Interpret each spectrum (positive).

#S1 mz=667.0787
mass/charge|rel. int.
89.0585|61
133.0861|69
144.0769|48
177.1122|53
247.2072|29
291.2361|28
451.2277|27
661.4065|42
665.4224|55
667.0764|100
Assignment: Small ions: 133.0861 C6H13O3+. Commonly read as 133.0861 (polyethylene glycol unit), though other structures fit. RT 6.1 min.

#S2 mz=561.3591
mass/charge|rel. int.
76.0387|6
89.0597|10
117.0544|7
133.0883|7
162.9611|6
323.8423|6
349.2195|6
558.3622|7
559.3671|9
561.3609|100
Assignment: Composition C27H54NaO10+; not identified further. This ion alone may not settle the call. RT 6.0 min.

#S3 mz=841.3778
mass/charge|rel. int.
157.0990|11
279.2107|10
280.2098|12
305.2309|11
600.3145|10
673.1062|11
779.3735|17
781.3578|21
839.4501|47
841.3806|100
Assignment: Losses from the precursor: C2H4O2 to 781.3578. RT 6.0 min.

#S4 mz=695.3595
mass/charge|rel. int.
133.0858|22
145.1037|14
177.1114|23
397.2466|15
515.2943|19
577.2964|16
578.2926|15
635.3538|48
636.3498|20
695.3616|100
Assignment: Best ion formula, uncertain: C36H55O13+. This scan alone may not settle the call. RT 6.0 min.

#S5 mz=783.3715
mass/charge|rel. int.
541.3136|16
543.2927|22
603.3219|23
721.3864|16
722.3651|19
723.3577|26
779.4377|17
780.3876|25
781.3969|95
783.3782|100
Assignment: Not annotated. RT 6.0 min.

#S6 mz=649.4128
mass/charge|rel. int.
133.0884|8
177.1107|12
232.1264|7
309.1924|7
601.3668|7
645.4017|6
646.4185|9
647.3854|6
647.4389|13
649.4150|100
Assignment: Composition C31H62NaO12+; not identified further. This ion alone may not settle the call. RT 5.9 min.

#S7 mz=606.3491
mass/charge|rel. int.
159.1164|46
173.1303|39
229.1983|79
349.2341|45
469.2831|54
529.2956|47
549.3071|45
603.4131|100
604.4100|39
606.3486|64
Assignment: Best ion formula, uncertain: C29H52NO12+. This scan alone may not settle the call. RT 6.0 min.

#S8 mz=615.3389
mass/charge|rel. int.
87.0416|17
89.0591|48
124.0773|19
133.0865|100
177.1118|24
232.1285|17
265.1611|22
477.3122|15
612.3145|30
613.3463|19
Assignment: Best ion formula, uncertain: C31H51O12+. This scan alone may not settle the call. RT 6.1 min.

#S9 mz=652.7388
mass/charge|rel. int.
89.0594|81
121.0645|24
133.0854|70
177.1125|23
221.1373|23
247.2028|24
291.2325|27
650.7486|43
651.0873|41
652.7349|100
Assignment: Small ions: 89.0594 C4H9O2+. Commonly read as 89.0594 (polyethylene glycol unit), though other structures fit. RT 6.1 min.

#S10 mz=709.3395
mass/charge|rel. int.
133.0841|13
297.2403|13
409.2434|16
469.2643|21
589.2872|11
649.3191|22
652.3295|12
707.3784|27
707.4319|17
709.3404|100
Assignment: Best ion formula, uncertain: C34H54NaO14+. This scan alone may not settle the call. RT 6.0 min.

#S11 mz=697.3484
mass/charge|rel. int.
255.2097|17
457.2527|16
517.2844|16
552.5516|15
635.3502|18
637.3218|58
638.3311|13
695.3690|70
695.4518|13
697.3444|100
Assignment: Losses from the precursor: C6H12O6 to 517.2844. RT 6.0 min.

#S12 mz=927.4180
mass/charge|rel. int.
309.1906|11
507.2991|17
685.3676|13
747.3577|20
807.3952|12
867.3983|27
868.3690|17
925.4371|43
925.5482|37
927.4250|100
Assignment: Losses from the precursor: C2H4O2 to 867.3983, C6H12O6 to 747.3577. RT 6.1 min.

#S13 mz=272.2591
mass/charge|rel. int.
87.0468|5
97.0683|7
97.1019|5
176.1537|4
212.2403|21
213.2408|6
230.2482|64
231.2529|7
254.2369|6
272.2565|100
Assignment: Likely formula C16H33NO2 ([M+H]+, ion C16H34NO2+). This scan alone may not settle the call. Confidence 0.70. RT 6.0 min.
Peaks: 97.1019 C7H13+ loss of C9H21NO2; 230.2482 C14H32NO+ loss of C2H2O; 272.2565 C16H34NO2+ (precursor)

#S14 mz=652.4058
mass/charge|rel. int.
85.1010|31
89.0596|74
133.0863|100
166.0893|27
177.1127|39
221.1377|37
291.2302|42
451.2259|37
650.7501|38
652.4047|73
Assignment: Best ion formula, uncertain: C35H58NO10+. This spectrum alone may not be enough to confirm it. Confidence 0.55. RT 6.1 min.
Peaks: 85.1010 C6H13+; 291.2302 C19H31O2+; 652.4047 C35H58NO10+ (precursor)

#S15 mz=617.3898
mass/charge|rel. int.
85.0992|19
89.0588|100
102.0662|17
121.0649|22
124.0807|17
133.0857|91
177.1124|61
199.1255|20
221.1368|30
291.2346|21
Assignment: Small ions: 121.0649 C8H9O+, 89.0588 C4H9O2+. Commonly read as 89.0588 (polyethylene glycol unit), though other structures fit. RT 6.1 min.

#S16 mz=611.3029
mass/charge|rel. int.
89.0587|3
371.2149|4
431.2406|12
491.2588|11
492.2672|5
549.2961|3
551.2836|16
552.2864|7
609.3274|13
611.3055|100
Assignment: Best ion formula, uncertain: C29H48NaO12+. This scan alone may not settle the call. Confidence 0.81. RT 5.9 min.
Peaks: 89.0587 C4H9O2+; 431.2406 C23H36NaO6+ loss of C6H12O6; 491.2588 C25H40NaO8+ loss of C4H8O4; 492.2672 C25H41NaO8+•; 611.3055 C29H48NaO12+ (precursor)

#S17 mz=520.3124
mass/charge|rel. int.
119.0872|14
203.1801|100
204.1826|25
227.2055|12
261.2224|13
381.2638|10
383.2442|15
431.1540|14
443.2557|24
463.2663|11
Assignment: Composition C25H46NO10+; not identified further. This scan alone may not settle the call. Confidence 0.92. RT 6.1 min.
Peaks: 203.1801 C15H23+; 261.2224 C18H29O+; 381.2638 C22H37O5+ loss of C3H9NO5; 383.2442 C21H35O6+ loss of C4H11NO4

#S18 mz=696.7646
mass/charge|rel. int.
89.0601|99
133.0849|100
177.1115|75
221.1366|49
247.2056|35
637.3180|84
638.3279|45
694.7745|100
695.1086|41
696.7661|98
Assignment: Small ions: 89.0601 C4H9O2+. Commonly read as 89.0601 (polyethylene glycol unit), though other structures fit. RT 6.1 min.

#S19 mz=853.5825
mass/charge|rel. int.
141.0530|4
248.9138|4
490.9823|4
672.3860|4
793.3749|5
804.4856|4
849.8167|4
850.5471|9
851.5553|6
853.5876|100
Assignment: Best ion formula, uncertain: C42H86NaO15+. This ion alone may not settle the call. RT 6.1 min.

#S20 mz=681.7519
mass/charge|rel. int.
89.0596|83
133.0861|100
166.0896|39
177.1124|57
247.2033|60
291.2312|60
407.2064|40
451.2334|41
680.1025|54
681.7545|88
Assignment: Small ions: 133.0861 C6H13O3+, 89.0596 C4H9O2+. Commonly read as 133.0861 (polyethylene glycol unit), 89.0596 (polyethylene glycol unit), though other structures fit. RT 6.1 min.

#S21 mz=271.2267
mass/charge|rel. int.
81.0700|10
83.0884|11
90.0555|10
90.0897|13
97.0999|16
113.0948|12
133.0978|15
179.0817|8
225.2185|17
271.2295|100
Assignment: Small ions: 81.0700 C6H9+. RT 6.0 min.

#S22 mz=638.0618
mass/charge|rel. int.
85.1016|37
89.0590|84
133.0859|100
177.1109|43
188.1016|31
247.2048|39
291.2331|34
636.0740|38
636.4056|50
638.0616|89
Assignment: Small ions: 89.0590 C4H9O2+, 85.1016 C6H13+. Commonly read as 89.0590 (polyethylene glycol unit), though other structures fit. RT 6.1 min.

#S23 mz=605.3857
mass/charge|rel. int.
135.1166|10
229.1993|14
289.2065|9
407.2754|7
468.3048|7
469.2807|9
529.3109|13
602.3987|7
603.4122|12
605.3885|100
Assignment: Composition C29H58NaO11+; not identified further. This ion alone may not settle the call. RT 5.9 min.

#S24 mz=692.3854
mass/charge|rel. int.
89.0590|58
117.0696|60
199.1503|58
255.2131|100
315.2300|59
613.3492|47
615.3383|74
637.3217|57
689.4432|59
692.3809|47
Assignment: Best ion formula, uncertain: C33H58NO14+. This scan alone may not settle the call. RT 6.1 min.

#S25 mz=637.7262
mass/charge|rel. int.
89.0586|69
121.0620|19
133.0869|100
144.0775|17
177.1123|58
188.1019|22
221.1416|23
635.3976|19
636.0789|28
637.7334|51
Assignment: Small ions: 89.0586 C4H9O2+. Commonly read as 89.0586 (polyethylene glycol unit), though other structures fit. RT 6.1 min.

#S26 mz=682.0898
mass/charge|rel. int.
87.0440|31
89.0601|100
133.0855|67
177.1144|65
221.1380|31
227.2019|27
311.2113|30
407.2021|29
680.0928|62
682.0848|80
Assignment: Small ions: 89.0601 C4H9O2+, 87.0440 C4H7O2+. Commonly read as 89.0601 (polyethylene glycol unit), though other structures fit. RT 6.1 min.

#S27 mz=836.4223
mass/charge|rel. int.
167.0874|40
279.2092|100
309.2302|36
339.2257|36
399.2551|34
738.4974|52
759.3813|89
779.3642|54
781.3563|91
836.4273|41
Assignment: Best ion formula, uncertain: C39H66NO18+. This ion alone may not settle the call. RT 6.0 min.

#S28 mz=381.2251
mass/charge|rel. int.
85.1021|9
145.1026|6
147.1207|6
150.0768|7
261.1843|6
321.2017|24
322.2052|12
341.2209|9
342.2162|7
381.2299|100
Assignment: Small ions: 85.1021 C6H13+. RT 6.1 min.

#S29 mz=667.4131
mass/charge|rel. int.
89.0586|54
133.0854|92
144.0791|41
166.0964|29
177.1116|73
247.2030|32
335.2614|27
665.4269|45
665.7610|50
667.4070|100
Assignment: Small ions: 89.0586 C4H9O2+. Commonly read as 89.0586 (polyethylene glycol unit), though other structures fit. RT 6.1 min.

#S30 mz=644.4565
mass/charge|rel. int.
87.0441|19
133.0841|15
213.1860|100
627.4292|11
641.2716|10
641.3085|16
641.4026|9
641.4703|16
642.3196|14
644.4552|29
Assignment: Likely formula C31H62O12 ([M+NH4]+, ion C31H66NO12+). This scan alone may not settle the call. Confidence 0.92. RT 5.9 min.
Chance of each structure for C31H62O12 [M+NH4]+: CCCCCCCCCCC(=O)OCCOCCOCCOCCOCCOCCOCCOCCOCCOCCO (in silico) (17%); other (83%)
Peaks: 87.0441 C4H7O2+; 213.1860 C13H25O2+; 627.4292 C31H63O12+ loss of NH3; 644.4552 C31H66NO12+ (precursor)

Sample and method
Organism: Homo sapiens
Mass spectrometer: maXis
Study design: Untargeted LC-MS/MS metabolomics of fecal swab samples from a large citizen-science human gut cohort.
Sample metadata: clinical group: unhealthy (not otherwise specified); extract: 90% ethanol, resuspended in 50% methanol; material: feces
Dataset: AmericanGut3K dataset
Tags: Fecal
Repository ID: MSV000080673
